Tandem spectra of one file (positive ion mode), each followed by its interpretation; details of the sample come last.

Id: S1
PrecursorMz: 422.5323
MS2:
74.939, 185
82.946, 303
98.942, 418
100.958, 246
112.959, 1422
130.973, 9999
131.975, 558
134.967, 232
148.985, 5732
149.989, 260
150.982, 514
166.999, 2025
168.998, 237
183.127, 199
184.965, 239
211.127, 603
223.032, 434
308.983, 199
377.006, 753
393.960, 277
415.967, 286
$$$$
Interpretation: Likely inorganic or metal-containing ion. RT 4.1 min.

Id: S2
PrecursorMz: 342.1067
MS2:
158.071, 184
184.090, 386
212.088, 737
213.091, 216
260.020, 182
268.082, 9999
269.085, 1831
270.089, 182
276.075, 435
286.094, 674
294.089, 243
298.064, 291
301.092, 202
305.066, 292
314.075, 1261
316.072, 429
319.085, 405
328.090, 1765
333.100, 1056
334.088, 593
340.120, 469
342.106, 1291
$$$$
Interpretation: Losses from the precursor: C2H4 to 314.075. Ranked ion formulas (unconfirmed): C10H21N3O8P+ 0.08. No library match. RT 4.4 min.

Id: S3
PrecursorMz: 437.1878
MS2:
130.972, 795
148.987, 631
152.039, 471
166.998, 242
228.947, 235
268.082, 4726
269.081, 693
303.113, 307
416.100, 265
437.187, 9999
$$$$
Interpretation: Ranked ion formulas (unconfirmed): C18H34N2O6PS+ 0.12. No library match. RT 4.6 min.

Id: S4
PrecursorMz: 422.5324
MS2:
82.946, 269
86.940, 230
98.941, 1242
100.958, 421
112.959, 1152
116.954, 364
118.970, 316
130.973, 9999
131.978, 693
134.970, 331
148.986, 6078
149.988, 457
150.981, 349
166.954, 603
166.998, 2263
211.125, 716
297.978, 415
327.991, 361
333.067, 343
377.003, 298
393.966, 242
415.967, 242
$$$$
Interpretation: Likely inorganic or metal-containing ion. RT 4.7 min.

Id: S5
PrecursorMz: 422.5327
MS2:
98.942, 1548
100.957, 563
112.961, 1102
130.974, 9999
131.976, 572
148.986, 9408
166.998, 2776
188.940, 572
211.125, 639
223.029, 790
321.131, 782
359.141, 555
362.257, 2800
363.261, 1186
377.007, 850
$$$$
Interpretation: Likely inorganic or metal-containing ion. This scan alone may not settle the call. RT 5.3 min.

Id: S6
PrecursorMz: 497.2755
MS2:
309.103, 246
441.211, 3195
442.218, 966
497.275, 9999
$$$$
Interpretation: Best ion formula, uncertain: C26H34N8NaO+. This scan alone may not settle the call. RT 5.7 min.
Peaks: 441.211 = C22H26N8NaO+ (C4H8 lost) | 497.275 = C26H34N8NaO+ (precursor)

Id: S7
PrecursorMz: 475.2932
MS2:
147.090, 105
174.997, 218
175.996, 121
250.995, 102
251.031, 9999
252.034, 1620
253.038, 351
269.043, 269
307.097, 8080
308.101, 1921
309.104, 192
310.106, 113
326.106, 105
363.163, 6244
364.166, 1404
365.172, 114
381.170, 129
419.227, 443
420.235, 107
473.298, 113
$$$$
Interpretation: Best ion formula, uncertain: C26H35N8O+. This ion alone may not settle the call. Some main peaks are unassigned, so the spectrum may be mixed. RT 5.7 min.

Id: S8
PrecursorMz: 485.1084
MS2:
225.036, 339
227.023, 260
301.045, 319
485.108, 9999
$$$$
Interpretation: Likely siloxane background ion. This scan alone may not settle the call. RT 5.8 min.

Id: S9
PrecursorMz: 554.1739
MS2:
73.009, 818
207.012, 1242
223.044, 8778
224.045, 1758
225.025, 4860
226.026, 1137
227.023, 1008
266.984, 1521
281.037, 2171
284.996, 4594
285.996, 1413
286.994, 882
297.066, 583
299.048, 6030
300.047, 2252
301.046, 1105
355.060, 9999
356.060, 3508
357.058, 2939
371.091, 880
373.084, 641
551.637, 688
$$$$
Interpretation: Best ion formula, uncertain: C26H29ClN7O3S+. This ion alone may not settle the call. RT 6.2 min.
Peaks: 207.012 = C10H7O3S+ | 225.025 = C10H10ClN2S+ | 300.047 = C19H10NOS+ | 371.091 = C18H16ClN4O3+ (C8H13N3S lost)

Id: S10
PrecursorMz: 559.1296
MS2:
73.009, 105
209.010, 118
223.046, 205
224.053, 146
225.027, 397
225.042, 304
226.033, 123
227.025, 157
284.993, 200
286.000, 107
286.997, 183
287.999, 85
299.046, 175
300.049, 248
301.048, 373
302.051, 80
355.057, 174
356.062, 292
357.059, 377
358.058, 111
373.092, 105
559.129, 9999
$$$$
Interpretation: Best ion formula, uncertain: C26H25ClN6NaO3S+. This scan alone may not settle the call. RT 6.2 min.
Peaks: 223.046 = C6H9ClN6Na+ | 226.033 = C8H5N5NaO2+ | 356.062 = C18H15ClN3OS+ | 357.059 = C22H13O3S+ | 373.092 = C15H17ClN5NaO3+• | 559.129 = C26H25ClN6NaO3S+ (precursor)
Chance of each structure for C26H25ClN6O3S [M+Na]+: N#CCCN(C1CCCC1)S(=O)(=O)c1ccc(Nc2ncc3c(n2)-c2ccc(Cl)cc2NC(=O)C3)cc1 (0.08) | [C-]#[N+]CCN(C1CCCC1)S(=O)(=O)c1ccc(Nc2ncc3c(n2)-c2ccc(Cl)cc2NC(=O)C3)cc1 (0.03) | none of these (0.89)

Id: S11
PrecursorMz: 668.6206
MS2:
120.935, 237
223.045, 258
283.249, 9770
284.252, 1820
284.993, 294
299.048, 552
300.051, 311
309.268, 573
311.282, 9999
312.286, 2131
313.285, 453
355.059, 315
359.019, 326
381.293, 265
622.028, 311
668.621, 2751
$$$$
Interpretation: Best ion formula, uncertain: C41H82NO5+. This scan alone may not settle the call. RT 6.4 min.

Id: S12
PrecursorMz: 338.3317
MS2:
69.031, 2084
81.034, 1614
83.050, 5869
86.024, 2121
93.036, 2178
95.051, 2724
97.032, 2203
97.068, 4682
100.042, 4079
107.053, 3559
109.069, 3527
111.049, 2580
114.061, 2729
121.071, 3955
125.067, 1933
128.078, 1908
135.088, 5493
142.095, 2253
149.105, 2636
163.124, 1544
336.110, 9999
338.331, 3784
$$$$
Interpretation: By mass alone: 86.024 C3H4NO2+. Formula: undetermined. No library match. RT 6.8 min.

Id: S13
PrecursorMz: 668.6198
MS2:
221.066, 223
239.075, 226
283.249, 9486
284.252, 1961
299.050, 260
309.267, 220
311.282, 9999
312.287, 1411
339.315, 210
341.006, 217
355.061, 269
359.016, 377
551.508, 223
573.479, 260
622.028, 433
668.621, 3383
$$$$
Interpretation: Best ion formula, uncertain: C41H82NO5+. This spectrum alone may not be enough to confirm it. RT 6.8 min.

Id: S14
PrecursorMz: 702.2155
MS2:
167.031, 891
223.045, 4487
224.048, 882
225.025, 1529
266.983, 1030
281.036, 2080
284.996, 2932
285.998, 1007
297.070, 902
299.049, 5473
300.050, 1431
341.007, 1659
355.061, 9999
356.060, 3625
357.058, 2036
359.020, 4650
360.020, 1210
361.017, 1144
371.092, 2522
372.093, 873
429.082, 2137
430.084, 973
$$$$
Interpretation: Ranked ion formulas (unconfirmed): C32H36N3O15+ 0.16. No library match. RT 6.9 min.

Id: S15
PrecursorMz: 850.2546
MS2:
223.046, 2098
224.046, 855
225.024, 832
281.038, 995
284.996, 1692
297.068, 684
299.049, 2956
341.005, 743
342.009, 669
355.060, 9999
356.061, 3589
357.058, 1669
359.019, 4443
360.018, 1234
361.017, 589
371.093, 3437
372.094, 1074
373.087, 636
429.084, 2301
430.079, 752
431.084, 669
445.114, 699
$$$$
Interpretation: Best ion formula, uncertain: C42H44NO18+. This ion alone may not settle the call. RT 7.6 min.
Peaks: 223.046 = C7H11O8+ | 225.024 = C6H9O9+ | 284.996 = C6H7NO12+• | 342.009 = C12H8NO11+ | 356.061 = C14H14NO10+ | 429.084 = C24H15NO7+• | 445.114 = C22H21O10+

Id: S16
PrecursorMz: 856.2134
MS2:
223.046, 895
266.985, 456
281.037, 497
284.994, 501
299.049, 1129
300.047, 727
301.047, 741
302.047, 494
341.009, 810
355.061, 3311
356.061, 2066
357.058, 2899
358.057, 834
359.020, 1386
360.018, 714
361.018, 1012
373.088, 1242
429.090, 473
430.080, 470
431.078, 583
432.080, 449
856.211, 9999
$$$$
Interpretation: Best ion formula, uncertain: C42H40NaO18+. What was isolated is the M+1 isotope of that ion. RT 7.6 min.

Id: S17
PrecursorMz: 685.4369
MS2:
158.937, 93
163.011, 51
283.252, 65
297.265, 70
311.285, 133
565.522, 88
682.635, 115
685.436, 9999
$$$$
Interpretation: Composition C42H63NaO4P+; not identified further. This ion alone may not settle the call. RT 8.3 min.

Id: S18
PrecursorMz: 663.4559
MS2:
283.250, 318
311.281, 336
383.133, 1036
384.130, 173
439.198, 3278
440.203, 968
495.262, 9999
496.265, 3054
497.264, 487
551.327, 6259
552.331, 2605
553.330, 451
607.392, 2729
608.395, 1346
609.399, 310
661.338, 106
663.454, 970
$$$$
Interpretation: Composition C42H64O4P+; not identified further. This scan alone may not settle the call. RT 8.4 min.

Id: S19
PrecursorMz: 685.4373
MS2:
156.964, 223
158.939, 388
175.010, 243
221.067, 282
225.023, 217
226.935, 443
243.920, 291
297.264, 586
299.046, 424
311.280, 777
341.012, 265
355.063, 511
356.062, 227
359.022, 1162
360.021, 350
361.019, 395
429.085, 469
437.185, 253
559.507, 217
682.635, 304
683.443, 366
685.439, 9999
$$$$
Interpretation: Best ion formula, uncertain: C42H63NaO4P+. This ion alone may not settle the call. RT 8.8 min.

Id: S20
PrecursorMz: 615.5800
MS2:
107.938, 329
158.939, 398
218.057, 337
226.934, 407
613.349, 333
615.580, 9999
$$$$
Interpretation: Likely inorganic or metal-containing ion. RT 9.0 min.

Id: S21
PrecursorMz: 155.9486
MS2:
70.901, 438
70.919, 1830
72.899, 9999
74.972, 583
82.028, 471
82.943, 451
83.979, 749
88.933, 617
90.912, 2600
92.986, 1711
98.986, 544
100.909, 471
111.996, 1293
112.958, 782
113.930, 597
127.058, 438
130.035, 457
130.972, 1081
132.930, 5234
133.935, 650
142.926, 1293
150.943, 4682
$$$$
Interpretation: Likely inorganic or metal-containing ion. RT 9.5 min.

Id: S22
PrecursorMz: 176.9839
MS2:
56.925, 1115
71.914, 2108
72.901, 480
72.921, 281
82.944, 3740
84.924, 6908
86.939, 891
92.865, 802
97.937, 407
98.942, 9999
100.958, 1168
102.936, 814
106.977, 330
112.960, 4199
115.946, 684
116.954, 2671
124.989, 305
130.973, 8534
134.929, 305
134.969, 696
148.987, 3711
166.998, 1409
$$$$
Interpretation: Likely inorganic or metal-containing ion. RT 9.5 min.

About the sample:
Instrument: impact HD
Study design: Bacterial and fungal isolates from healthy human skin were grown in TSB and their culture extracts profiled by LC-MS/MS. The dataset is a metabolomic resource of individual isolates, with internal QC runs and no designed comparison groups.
Run type: pooled QC
Project: Human Skin Microbiome Isolates
